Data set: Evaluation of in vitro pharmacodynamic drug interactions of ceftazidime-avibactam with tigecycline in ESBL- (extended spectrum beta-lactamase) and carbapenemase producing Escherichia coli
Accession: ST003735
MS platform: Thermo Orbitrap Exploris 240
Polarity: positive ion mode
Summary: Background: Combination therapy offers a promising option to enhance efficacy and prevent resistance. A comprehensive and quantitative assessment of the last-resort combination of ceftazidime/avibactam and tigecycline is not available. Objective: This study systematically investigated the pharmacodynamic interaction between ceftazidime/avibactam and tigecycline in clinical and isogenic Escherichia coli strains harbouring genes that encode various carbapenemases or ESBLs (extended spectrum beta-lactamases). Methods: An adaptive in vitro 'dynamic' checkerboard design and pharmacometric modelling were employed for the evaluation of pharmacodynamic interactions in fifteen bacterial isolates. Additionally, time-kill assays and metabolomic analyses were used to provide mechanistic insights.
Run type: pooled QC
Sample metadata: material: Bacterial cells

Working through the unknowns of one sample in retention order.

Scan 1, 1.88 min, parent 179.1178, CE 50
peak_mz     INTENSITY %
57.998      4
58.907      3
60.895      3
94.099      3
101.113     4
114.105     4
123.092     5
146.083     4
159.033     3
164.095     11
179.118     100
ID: Ion formula C10H15N2O+; adduct and structure open. A better scan would help confirm this.

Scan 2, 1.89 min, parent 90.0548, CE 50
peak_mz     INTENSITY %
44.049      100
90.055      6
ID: Ion C3H8NO2+, likely [M+H]+ of C3H7NO2; structure open. A better scan would help confirm this. Estimated probability 0.78.
Peak formulas, by exact mass: 90.055 C3H8NO2+ (precursor); 44.049 C2H6N+ (loss of CH2O2)
Ranked candidates for C3H7NO2 [M+H]+: Alanine, CC(N)C(=O)O, p=0.31; something else, p=0.69

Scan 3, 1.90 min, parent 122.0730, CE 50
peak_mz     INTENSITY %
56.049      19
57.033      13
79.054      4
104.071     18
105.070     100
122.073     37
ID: Best ion formula, uncertain: C5H13ClN+. This spectrum alone may not be enough to confirm it. Some main peaks are unassigned, so the spectrum may be mixed. The spectrum may be mixed.

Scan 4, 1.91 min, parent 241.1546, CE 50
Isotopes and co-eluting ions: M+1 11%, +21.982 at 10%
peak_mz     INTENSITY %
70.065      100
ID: Ion C12H21N2O3+, likely [M+H]+ of C12H20N2O3; structure open. Class: Carboxylic acids and derivatives. Estimated probability 0.74.
Peak formulas, by exact mass: 70.065 C4H8N+
Ranked candidates for C12H20N2O3 [M+H]+: O=C(NC1(C(=O)O)CCCCC1)C1CCCN1, p=0.41; something else, p=0.59

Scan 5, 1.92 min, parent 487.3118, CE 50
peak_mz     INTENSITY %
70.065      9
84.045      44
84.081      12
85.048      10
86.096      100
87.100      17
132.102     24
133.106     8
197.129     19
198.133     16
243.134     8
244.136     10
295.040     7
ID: Ion C23H43N4O7+, likely [M+H]+ of C23H42N4O7; structure open. Estimated probability 0.84. The spectrum may be mixed.
Peak formulas, by exact mass: 243.134 C11H19N2O4+; 197.129 C10H17N2O2+; 132.102 C6H14NO2+; 86.096 C5H12N+; 84.081 C5H10N+; 84.045 C4H6NO+; 70.065 C4H8N+

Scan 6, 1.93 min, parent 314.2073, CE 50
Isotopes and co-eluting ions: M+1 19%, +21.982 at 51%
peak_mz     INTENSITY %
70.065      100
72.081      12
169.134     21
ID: [M+H]+ of C15H27N3O4; a weak lead is Pro-Val-Val, CC(C)C(NC(=O)C(NC(=O)C1CCCN1)C(C)C)C(=O)O or something close to it. Estimated probability 0.67.
Peak formulas, by exact mass: 169.134 C9H17N2O+; 72.081 C4H10N+; 70.065 C4H8N+
Ranked candidates for C15H27N3O4 [M+H]+: Pro-Val-Val, CC(C)C(NC(=O)C(NC(=O)C1CCCN1)C(C)C)C(=O)O, p=0.67; something else, p=0.33

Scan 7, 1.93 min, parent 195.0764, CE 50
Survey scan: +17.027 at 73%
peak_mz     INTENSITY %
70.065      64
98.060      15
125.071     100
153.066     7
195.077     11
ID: [M+H-H2O]+ of C9H12N2O4; a weak lead is O=C(O)CC1NC(=O)C2CCCN2C1=O or something close to it. Estimated probability 0.61.
Peak formulas, by exact mass: 195.077 C9H11N2O3+ (precursor); 153.066 C7H9N2O2+ (loss of C2H2O); 125.071 C6H9N2O+ (loss of C3H2O2); 98.060 C5H8NO+ (loss of C4H3NO2); 70.065 C4H8N+
Ranked candidates for C9H12N2O4 [M+H-H2O]+: O=C(O)CC1NC(=O)C2CCCN2C1=O, p=0.61; something else, p=0.39

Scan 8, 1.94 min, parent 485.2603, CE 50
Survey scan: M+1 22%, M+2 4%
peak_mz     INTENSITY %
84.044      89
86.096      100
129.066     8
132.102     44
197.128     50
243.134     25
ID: Best ion formula, uncertain: C22H37N4O8+. Estimated probability 0.90.
Peak formulas, by exact mass: 243.134 C11H19N2O4+; 197.128 C10H17N2O2+; 132.102 C6H14NO2+; 129.066 C5H9N2O2+; 86.096 C5H12N+; 84.044 C4H6NO+
Ranked candidates for C11H18N2O4 [2M+H]+: Pyroglutamylleucine, CC(C)CC(NC(=O)C1CCC(=O)N1)C(=O)O, p=0.30; CC(C)CC1NC(=O)C(CCC(=O)O)NC1=O, p=0.09; PyroglutamylIsoleucine, CCC(C)C(NC(=O)C1CCC(=O)N1)C(=O)O, p=0.05; something else, p=0.56

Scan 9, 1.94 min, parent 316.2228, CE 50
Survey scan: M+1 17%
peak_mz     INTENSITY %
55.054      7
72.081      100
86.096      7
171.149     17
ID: Likely CC(C)C(N)C(=O)NC(C(=O)NC(C(=O)O)C(C)C)C(C)C or a close isomer (C15H29N3O4, [M+H]+). Class: Polypeptides. Estimated probability 0.77.
Peak formulas, by exact mass: 171.149 C9H19N2O+; 86.096 C5H12N+; 72.081 C4H10N+; 55.054 C4H7+
Ranked candidates for C15H29N3O4 [M+H]+: CC(C)C(N)C(=O)NC(C(=O)NC(C(=O)O)C(C)C)C(C)C, p=0.77; something else, p=0.23

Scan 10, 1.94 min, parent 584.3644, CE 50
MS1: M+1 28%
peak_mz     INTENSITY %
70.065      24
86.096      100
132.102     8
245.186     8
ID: Best ion formula, uncertain: C28H50N5O8+. Estimated probability 0.59.
Peak formulas, by exact mass: 245.186 C12H25N2O3+; 132.102 C6H14NO2+; 86.096 C5H12N+; 70.065 C4H8N+

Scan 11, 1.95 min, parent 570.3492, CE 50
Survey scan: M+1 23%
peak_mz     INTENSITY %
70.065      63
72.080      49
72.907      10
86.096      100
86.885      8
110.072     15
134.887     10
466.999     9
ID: Best ion formula, uncertain: C27H48N5O8+. Estimated probability 0.54.
Peak formulas, by exact mass: 110.072 C5H8N3+; 86.096 C5H12N+; 72.080 C4H10N+; 70.065 C4H8N+

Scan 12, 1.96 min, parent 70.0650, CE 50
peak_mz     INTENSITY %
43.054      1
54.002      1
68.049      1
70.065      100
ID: Ion formula C4H8N+; adduct and structure open. Possibly formed in the source.

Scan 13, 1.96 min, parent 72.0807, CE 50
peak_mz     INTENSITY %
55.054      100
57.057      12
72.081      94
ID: Ion formula C4H10N+; adduct and structure open. Possibly formed in the source. Estimated probability 1.00.
Peak formulas, by exact mass: 72.081 C4H10N+ (precursor); 55.054 C4H7+ (loss of NH3)

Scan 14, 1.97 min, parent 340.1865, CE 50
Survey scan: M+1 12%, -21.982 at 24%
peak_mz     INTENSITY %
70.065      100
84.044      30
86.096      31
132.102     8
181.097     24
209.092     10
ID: [M+H]+ of C16H25N3O5; a weak lead is CCC(C)C(NC(=O)C1CCC(=O)N1)C(=O)N1CCCC1C(=O)O or something close to it. Estimated probability 0.51.
Peak formulas, by exact mass: 209.092 C10H13N2O3+; 181.097 C9H13N2O2+; 132.102 C6H14NO2+; 86.096 C5H12N+; 84.044 C4H6NO+; 70.065 C4H8N+
Ranked candidates for C16H25N3O5 [M+H]+: CCC(C)C(NC(=O)C1CCC(=O)N1)C(=O)N1CCCC1C(=O)O, p=0.06; CC(C)CC(NC(=O)C1CCCN1C(=O)C1CCC(=O)N1)C(=O)O (in silico), p=0.03; CCC(C)C(NC(=O)C1CCCN1C(=O)C1CCC(=O)N1)C(=O)O (in silico), p=0.03; something else, p=0.88

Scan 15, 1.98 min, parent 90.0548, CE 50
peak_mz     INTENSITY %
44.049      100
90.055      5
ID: Ion C3H8NO2+, likely [M+H]+ of C3H7NO2; structure open. A better scan would help confirm this. Estimated probability 0.78.
Peak formulas, by exact mass: 90.055 C3H8NO2+ (precursor); 44.049 C2H6N+ (loss of CH2O2)
Ranked candidates for C3H7NO2 [M+H]+: Alanine, CC(N)C(=O)O, p=0.31; Sarcosine, CNCC(=O)O, p=0.03; beta-Alanine, NCCC(=O)O, p=0.03; something else, p=0.63

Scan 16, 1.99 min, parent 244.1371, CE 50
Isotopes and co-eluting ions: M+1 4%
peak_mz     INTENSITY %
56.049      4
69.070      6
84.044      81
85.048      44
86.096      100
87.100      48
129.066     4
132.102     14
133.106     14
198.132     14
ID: Ion formula C11H19N2O4+; adduct and structure open. What was isolated is the M+1 isotope of that ion. Estimated probability 0.92.

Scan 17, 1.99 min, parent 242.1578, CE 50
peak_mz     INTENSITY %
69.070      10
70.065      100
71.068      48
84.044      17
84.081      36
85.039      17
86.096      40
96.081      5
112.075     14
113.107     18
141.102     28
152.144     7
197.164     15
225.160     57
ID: Ion formula C12H21N2O3+; adduct and structure open. Class: Carboxylic acids and derivatives. What was isolated is the M+1 isotope of that ion. Estimated probability 0.98. The spectrum may be mixed.

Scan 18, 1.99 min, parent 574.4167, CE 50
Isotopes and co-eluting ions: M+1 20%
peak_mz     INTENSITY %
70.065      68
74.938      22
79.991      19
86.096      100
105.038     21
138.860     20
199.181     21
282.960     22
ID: Low-mass fragments fit 86.096 C5H12N+, 70.065 C4H8N+. Formula: undetermined. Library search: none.

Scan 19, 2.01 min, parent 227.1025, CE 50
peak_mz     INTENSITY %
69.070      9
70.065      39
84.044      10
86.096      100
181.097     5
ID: Ion C10H15N2O4+, likely [M+H]+ of C10H14N2O4; structure open. Class: Carboxylic acids and derivatives. Estimated probability 0.78. The spectrum may be mixed.
Peak formulas, by exact mass: 181.097 C9H13N2O2+ (loss of CH2O2); 86.096 C5H12N+; 84.044 C4H6NO+; 70.065 C4H8N+; 69.070 C5H9+
Ranked candidates for C10H14N2O4 [M+H]+: Cyclo(Pro-Glu), O=C(O)CCC1NC(=O)C2CCCN2C1=O, p=0.24; Pelopurin B, O=C1N2CCCC2(O)C(=O)N2CCCC12O, p=0.03; something else, p=0.73

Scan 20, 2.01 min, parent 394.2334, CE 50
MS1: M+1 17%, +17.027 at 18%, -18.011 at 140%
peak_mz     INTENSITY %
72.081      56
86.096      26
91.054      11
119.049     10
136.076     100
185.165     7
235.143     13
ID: [M+H]+ of C20H31N3O5; a weak lead is Tyr-Val-Leu, CC(C)CC(NC(=O)C(NC(=O)C(N)Cc1ccc(O)cc1)C(C)C)C(=O)O or something close to it. Estimated probability 0.52.
Peak formulas, by exact mass: 235.143 C13H19N2O2+; 185.165 C10H21N2O+; 136.076 C8H10NO+; 119.049 C8H7O+; 91.054 C7H7+; 86.096 C5H12N+; 72.081 C4H10N+
Ranked candidates for C20H31N3O5 [M+H]+: Tyr-Val-Leu, CC(C)CC(NC(=O)C(NC(=O)C(N)Cc1ccc(O)cc1)C(C)C)C(=O)O, p=0.25; Tyr-Val-Ile, CCC(C)C(NC(=O)C(NC(=O)C(N)Cc1ccc(O)cc1)C(C)C)C(=O)O, p=0.07; something else, p=0.68

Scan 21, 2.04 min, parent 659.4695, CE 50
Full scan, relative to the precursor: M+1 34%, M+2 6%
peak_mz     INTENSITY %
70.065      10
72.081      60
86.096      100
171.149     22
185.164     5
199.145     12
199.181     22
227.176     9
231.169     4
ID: Best ion formula, uncertain: C32H63N6O8+. Estimated probability 0.84.
Peak formulas, by exact mass: 231.169 C11H23N2O3+; 199.181 C11H23N2O+; 199.145 C10H19N2O2+; 185.164 C10H21N2O+; 171.149 C9H19N2O+; 86.096 C5H12N+; 72.081 C4H10N+; 70.065 C4H8N+
Ranked candidates for C16H31N3O4 [2M+H]+: Val-Leu-Val, CC(C)CC(NC(=O)C(N)C(C)C)C(=O)NC(C(=O)O)C(C)C, p=0.18; Val-Val-Ile, CCC(C)C(NC(=O)C(NC(=O)C(N)C(C)C)C(C)C)C(=O)O, p=0.08; Val-Ile-Val, CCC(C)C(NC(=O)C(N)C(C)C)C(=O)NC(C(=O)O)C(C)C, p=0.05; Val-Val-Leu, CC(C)CC(NC(=O)C(NC(=O)C(N)C(C)C)C(C)C)C(=O)O, p=0.04; something else, p=0.65

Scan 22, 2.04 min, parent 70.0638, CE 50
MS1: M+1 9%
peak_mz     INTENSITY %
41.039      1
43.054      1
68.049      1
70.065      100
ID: Best ion formula, uncertain: C4H8N+. Estimated probability 0.88.
Peak formulas, by exact mass: 70.065 C4H8N+ (precursor); 43.054 C3H7+ (loss of HCN); 41.039 C3H5+ (loss of CH3N)

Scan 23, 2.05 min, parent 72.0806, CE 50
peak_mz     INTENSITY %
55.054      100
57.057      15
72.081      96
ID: Ion formula C4H10N+; adduct and structure open. Possibly formed in the source. Estimated probability 1.00.
Peak formulas, by exact mass: 72.081 C4H10N+ (precursor); 55.054 C4H7+ (loss of NH3)

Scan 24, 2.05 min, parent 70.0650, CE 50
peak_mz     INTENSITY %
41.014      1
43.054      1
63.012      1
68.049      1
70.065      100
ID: Ion formula C4H8N+; adduct and structure open.

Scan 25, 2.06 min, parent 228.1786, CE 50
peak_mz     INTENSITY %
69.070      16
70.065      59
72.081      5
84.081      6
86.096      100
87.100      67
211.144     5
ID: Ion formula C12H23N2O2+; adduct and structure open. Class: Carboxylic acids and derivatives. What was isolated is the M+1 isotope of that ion. Estimated probability 0.97.

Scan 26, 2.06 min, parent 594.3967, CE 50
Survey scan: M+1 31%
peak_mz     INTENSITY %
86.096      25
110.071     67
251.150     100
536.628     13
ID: Ion C29H52N7O6+, likely [M+H]+ of C29H51N7O6; structure open. Estimated probability 0.72.
Peak formulas, by exact mass: 251.150 C12H19N4O2+; 110.071 C5H8N3+; 86.096 C5H12N+

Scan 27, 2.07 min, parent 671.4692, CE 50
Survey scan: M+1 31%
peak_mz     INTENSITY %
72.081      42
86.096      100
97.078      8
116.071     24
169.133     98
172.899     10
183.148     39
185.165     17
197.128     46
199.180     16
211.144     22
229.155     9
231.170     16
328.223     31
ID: Low-mass fragments fit 169.133 C9H17N2O+, 116.071 C5H10NO2+, 86.096 C5H12N+, 72.081 C4H10N+. Candidate ion formulas, none certain: C33H63N6O8+, score 0.40. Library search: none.

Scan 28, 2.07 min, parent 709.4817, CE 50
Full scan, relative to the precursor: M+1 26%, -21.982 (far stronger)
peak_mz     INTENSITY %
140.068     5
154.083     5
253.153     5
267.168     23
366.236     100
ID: Best ion formula, uncertain: C34H66N6NaO8+. Estimated probability 0.84.
Peak formulas, by exact mass: 366.236 C17H33N3NaO4+; 267.168 C12H24N2NaO3+; 154.083 C6H13NNaO2+; 140.068 C5H11NNaO2+

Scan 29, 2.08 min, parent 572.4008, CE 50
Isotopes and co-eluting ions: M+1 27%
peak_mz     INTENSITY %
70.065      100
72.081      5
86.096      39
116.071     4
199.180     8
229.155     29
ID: Best ion formula, uncertain: C28H54N5O7+. A better scan would help confirm this. Estimated probability 0.70.
Peak formulas, by exact mass: 229.155 C11H21N2O3+; 199.180 C11H23N2O+; 116.071 C5H10NO2+; 86.096 C5H12N+; 72.081 C4H10N+; 70.065 C4H8N+
